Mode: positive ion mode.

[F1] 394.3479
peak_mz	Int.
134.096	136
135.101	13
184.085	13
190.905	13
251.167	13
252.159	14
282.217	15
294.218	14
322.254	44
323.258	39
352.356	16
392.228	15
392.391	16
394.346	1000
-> Tentatively DODPA, CC(C)(C)CC(C)(C)c1ccc(Nc2ccc(C(C)(C)CC(C)(C)C)cc2)cc1 (C28H43N, [M+H]+). Likely class: Benzene and substituted derivatives. Elutes at 835 s.
Ranked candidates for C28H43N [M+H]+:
DODPA, CC(C)(C)CC(C)(C)c1ccc(Nc2ccc(C(C)(C)CC(C)(C)C)cc2)cc1: 54%
CCC(C)CC(C)(C)c1ccc(Nc2ccc(C(C)(C)CC(C)(C)C)cc2)cc1: 7%
other: 39%
Peak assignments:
394.346 C28H44N+ (precursor)
322.254 C23H32N+ (C5H12 lost)
294.218 C21H28N+ (C7H16 lost)
134.096 C9H12N+

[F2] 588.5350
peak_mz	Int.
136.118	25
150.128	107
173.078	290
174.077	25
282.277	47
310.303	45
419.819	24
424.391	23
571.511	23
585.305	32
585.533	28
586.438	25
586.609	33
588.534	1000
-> Tentative composition C36H71NNaO3+. Another ion of the same compound would help confirm this. Elutes at 821 s.

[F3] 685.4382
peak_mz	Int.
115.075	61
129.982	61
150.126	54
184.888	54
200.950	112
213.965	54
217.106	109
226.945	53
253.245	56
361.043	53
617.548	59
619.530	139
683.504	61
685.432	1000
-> Tentative composition C42H63NaO4P+. Another ion of the same compound would help confirm this. Elutes at 781 s.

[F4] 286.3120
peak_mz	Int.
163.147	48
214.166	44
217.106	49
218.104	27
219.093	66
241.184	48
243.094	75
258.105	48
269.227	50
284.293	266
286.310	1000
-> Tentative composition C18H40NO+. Elutes at 790 s.

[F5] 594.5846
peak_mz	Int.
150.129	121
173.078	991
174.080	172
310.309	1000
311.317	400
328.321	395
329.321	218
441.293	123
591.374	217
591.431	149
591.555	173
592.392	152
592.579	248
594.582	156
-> Tentative composition C38H76NO3+. Much of the strong signal is not assigned to this ion. Elutes at 819 s.

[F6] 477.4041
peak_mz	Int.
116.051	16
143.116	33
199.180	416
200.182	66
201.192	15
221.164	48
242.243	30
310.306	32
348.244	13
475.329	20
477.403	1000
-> Tentative composition C27H54N2NaO3+. Elutes at 826 s.
Peak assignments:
477.403 C27H54N2NaO3+ (precursor)
199.180 C11H23N2O+
143.116 C7H15N2O+

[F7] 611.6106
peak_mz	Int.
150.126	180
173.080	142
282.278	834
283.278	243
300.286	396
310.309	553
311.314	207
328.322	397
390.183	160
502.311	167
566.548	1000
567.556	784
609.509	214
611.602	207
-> Mass differences fit C2H7N to 566.548. Candidate ion formulas, none certain: C38H79N2O3+, score 0.37. Elutes at 830 s.

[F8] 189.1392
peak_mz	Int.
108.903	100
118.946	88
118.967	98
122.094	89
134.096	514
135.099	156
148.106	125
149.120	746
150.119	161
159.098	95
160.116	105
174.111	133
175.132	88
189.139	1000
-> The ion is C12H17N2+. This scan alone may not settle the call. Elutes at 801 s.

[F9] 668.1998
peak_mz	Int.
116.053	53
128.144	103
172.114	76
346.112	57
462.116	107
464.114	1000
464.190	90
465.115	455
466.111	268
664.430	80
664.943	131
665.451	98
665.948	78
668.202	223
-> Small ions: 128.144 C8H18N+. Candidate ion formulas, none certain: C33H34NO14+, score 0.21. Elutes at 777 s.

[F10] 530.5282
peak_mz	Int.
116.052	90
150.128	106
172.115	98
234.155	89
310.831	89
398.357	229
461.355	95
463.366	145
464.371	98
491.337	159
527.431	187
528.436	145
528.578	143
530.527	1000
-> Tentative composition C34H69NNaO+. Another ion of the same compound would help confirm this. Elutes at 824 s.

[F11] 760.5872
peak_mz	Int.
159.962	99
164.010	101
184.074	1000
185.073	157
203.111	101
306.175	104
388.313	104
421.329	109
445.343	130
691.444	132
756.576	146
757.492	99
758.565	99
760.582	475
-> Probably PC 34:1, C42H82NO8P, as [M+H]+. Elutes at 818 s.
Peak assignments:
760.582 C42H83NO8P+ (precursor)
445.343 C25H50O4P+
421.329 C26H45O4+
164.010 C4H7NO4P+

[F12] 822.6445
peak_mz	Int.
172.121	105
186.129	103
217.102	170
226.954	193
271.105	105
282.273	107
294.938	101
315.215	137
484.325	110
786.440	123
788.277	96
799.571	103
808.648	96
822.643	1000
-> Tentative composition C46H89NNaO9+. Another ion of the same compound would help confirm this. Elutes at 838 s.

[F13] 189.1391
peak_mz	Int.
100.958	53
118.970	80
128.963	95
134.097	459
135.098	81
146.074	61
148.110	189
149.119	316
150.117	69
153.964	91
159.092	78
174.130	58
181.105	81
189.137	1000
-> Tentative composition C12H17N2+. Elutes at 805 s.

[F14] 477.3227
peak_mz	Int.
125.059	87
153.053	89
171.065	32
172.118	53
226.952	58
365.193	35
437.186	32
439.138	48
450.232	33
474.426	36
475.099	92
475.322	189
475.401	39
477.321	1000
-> No annotation. Elutes at 792 s.

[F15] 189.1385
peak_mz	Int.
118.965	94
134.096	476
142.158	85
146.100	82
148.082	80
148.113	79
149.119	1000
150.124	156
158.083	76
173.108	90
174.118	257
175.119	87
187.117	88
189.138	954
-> The ion is C12H17N2+. This scan alone may not settle the call. Elutes at 835 s.
Peak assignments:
189.138 C12H17N2+ (precursor)
173.108 C11H13N2+ (CH4 lost)
148.113 C10H14N+ (C2H3N lost)
134.096 C9H12N+ (C3H5N lost)

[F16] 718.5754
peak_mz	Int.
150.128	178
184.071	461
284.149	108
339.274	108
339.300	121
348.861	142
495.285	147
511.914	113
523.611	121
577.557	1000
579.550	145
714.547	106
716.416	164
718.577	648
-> Tentative composition C40H81NO7P+. Likely class: Glycerophospholipids. Elutes at 791 s.
Peak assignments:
718.577 C40H81NO7P+ (precursor)
577.557 C38H73O3+ (C2H8NO4P lost)
339.300 C25H39+
184.071 C5H15NO4P+
150.128 C10H16N+

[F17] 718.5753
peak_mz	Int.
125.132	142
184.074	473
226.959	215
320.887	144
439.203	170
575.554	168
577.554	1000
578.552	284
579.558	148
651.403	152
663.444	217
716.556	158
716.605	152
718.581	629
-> Tentative composition C40H81NO7P+. Elutes at 792 s.

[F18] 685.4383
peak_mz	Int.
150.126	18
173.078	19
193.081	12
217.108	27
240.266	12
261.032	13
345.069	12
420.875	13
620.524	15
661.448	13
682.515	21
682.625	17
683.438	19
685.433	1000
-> Tentative composition C42H63NaO4P+. Another ion of the same compound would help confirm this. Elutes at 784 s.

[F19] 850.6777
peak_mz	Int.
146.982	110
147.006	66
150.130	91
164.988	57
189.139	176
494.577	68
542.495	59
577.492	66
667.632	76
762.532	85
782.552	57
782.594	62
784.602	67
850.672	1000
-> Tentative composition C48H93NNaO9+. Another ion of the same compound would help confirm this. Elutes at 803 s.

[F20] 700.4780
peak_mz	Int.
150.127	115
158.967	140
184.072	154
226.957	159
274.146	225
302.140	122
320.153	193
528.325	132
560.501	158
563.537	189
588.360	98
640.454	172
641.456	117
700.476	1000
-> Mass differences fit C2H4O2 to 640.454. Elutes at 827 s.

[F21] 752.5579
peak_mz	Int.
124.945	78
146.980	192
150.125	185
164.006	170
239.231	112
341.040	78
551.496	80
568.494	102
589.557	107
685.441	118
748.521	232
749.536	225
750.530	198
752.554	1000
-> Tentative composition C41H80NNaO7P+. Another ion of the same compound would help confirm this. Elutes at 803 s.

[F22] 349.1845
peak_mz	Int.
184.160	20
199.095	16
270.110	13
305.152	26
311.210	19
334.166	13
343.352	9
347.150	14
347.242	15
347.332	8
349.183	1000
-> Tentative composition C14H30NaO8+. Elutes at 835 s.

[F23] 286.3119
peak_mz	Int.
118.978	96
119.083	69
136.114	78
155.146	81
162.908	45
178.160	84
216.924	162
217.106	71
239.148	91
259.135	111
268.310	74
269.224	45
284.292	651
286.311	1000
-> Candidate ion formulas, none certain: C18H40NO+, score 0.11. Elutes at 792 s.

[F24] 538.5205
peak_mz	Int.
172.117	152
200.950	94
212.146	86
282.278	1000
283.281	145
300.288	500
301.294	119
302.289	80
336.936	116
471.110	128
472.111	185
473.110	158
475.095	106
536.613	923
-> Tentative composition C34H68NO3+. Elutes at 806 s.

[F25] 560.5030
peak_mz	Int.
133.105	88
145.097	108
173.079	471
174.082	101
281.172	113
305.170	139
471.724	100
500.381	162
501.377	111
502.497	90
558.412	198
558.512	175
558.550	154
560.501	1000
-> Tentative composition C34H67NNaO3+. Another ion of the same compound would help confirm this. Elutes at 793 s.

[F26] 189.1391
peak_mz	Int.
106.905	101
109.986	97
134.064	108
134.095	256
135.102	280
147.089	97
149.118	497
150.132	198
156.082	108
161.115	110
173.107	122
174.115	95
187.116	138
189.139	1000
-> The ion is C12H17N2+. This scan alone may not settle the call. Elutes at 794 s.
Peak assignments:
189.139 C12H17N2+ (precursor)
173.107 C11H13N2+ (CH4 lost)
147.089 C9H11N2+ (C3H6 lost)
134.095 C9H12N+ (C3H5N lost)

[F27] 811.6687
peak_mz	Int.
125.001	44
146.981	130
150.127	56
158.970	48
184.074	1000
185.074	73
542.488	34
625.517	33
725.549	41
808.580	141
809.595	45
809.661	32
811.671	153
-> Probably SM 42:3;O2, C47H91N2O6P, as [M+H]+. Elutes at 773 s.
Peak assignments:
811.671 C47H92N2O6P+ (precursor)
725.549 C41H78N2O6P+ (C6H14 lost)
150.127 C10H16N+
125.001 C2H6O4P+

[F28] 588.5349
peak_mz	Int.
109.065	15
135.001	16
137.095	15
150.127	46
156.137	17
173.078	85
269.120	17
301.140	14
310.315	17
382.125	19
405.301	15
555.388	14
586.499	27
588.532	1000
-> Tentative composition C36H71NNaO3+. Another ion of the same compound would help confirm this. Elutes at 823 s.

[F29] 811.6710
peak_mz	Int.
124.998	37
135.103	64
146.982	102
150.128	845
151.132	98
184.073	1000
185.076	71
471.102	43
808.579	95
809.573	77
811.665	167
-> Ion C47H92N2O6P+, likely [M+H]+ of C47H91N2O6P; structure open. Likely class: Sphingolipids. Elutes at 781 s.
Peak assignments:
184.073 C5H15NO4P+
150.128 C10H16N+
146.982 C4H4O4P+

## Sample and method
Source given for the study: mixed oral bacterial isolates
Mass spectrometer: maXis
Material: biofilm extract
Dataset: LCMS data from oral isolates during in vitro metabolism of sugar and lactate
Tags: oral bacteria
Repository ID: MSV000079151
